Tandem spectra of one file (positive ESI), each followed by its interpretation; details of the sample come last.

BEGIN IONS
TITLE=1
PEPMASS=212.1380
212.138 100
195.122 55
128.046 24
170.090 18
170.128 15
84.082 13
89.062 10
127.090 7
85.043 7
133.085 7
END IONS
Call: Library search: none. No confident formula. Losses from the precursor: C2H2O to 170.128, C3H6 to 170.090. By mass alone: 84.082 C5H10N+. Eluted at 1080 s.

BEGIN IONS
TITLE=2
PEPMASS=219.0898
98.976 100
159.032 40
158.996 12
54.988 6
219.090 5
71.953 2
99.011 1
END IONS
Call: Likely metal adduct ion. Confidence 0.71. Eluted at 1081 s.

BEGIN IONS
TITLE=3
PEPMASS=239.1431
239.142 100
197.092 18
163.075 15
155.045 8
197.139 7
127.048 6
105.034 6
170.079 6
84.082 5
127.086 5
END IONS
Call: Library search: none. No confident formula. Eluted at 1082 s.

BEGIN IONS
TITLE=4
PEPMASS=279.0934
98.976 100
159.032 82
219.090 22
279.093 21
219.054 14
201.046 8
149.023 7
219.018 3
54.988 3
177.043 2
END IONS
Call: Likely metal adduct ion. Confidence 0.62. Eluted at 1085 s.

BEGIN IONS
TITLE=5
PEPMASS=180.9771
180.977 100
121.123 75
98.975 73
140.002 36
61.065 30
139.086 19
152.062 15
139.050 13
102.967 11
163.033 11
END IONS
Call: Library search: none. No confident formula. Eluted at 1088 s.

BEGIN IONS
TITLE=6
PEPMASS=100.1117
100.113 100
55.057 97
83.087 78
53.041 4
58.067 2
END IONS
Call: Tentative composition C6H14N+. This scan alone may not settle the call. Eluted at 1089 s.

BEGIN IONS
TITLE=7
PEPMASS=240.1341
240.135 100 C11H18N3O3+ precursor
127.086 51 C6H11N2O+
85.040 24 C3H5N2O+
180.979 7
198.086 6 C8H12N3O3+
195.124 4
198.124 3 C9H16N3O2+
149.023 3
84.082 2
153.101 2 C8H13N2O+
END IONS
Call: Tentative composition C11H18N3O3+. Confidence 0.59. Eluted at 1090 s.

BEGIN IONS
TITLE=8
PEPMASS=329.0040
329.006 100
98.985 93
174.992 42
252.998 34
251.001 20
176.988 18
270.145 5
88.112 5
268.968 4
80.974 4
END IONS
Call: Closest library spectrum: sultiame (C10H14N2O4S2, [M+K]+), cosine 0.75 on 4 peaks; too weak to name it. No confident formula. By mass alone: 88.112 C5H14N+. Eluted at 1091 s.

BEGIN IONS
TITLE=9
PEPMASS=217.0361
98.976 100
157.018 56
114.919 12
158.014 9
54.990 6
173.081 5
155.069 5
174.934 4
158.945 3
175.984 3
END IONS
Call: Reads as calcium adduct ion (CaC5H14O5Na+). Confidence 0.60. Eluted at 1092 s.

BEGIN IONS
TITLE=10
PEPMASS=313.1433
149.023 100 C8H5O3+
91.055 71 C7H7+
313.146 52 C19H21O4+ precursor
205.086 34 C12H13O3+
239.069 5 C15H11O3+
296.195 3
121.029 3
88.112 3
65.040 3
271.182 2
END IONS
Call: [M+H]+ of C19H20O4; probably Benzyl butyl phthalate, CCCCOC(=O)c1ccccc1C(=O)OCc1ccccc1 or a near isomer. Class: Benzene and substituted derivatives. Confidence 0.80. Eluted at 1094 s.
Chance of each structure for C19H20O4 [M+H]+: Benzyl butyl phthalate, CCCCOC(=O)c1ccccc1C(=O)OCc1ccccc1 (45%) | not listed (55%)

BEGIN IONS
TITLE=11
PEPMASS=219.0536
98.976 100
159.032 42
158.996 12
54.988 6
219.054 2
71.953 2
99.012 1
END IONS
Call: Likely metal adduct ion. Confidence 0.60. Eluted at 1095 s.

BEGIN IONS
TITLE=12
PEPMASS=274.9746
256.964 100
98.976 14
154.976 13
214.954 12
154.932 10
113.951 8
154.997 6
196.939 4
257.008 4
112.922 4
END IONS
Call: Likely inorganic or metal-containing ion. Confidence 0.80. Eluted at 1096 s.

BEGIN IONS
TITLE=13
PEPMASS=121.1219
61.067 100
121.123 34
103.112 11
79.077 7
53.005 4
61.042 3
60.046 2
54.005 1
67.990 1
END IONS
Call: Tentative composition C6H17O2+. Much of the strong signal is not assigned to this ion. Eluted at 1098 s.

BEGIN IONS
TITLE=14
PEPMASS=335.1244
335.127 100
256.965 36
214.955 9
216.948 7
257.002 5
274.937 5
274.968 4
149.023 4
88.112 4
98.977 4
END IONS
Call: Tentative composition C19H20NaO4+. This ion alone may not settle the call. Eluted at 1099 s.

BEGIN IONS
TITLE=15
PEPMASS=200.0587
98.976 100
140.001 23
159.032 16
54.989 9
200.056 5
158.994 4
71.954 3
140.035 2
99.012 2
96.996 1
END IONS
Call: Reads as calcium adduct ion (CaC7H14NO3+). Confidence 0.58. Eluted at 1100 s.

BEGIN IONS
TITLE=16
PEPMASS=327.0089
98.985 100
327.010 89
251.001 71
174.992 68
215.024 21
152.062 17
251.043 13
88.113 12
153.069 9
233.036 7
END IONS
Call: Likely formula C9H18Cl3O4P ([M+H]+, ion C9H19Cl3O4P+). Eluted at 1101 s.

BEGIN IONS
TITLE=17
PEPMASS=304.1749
113.059 100 C6H9O2+
304.176 55 C14H26NO6+ precursor
287.149 26 C14H23O6+
88.112 11
262.980 7
69.034 7 C4H5O+
244.030 6
199.170 6 C12H23O2+
262.119 4
183.954 4
END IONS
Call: Likely formula C14H22O6 ([M+NH4]+, ion C14H26NO6+). Confidence 0.85. Eluted at 1104 s.
Chance of each structure for C14H22O6 [M+NH4]+: C=C(C)C(=O)OCCOCCOCCOC(=O)C(=C)C (54%) | not listed (46%)

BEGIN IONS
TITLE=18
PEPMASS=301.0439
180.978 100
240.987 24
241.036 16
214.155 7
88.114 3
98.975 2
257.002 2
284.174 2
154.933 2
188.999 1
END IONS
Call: Likely inorganic or metal-containing ion. Confidence 0.80. Eluted at 1105 s.

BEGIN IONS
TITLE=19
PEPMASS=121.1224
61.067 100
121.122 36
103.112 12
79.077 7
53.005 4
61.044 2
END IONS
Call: Tentative composition C6H17O2+. Much of the strong signal is not assigned to this ion. Eluted at 1148 s.

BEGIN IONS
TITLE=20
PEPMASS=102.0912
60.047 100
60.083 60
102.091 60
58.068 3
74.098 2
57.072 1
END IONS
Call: Tentative composition C5H12NO+. Eluted at 1182 s.

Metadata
Organism: Rattus norvegicus
Sample metadata: method: RP LC-QTOF; material: plasma
Data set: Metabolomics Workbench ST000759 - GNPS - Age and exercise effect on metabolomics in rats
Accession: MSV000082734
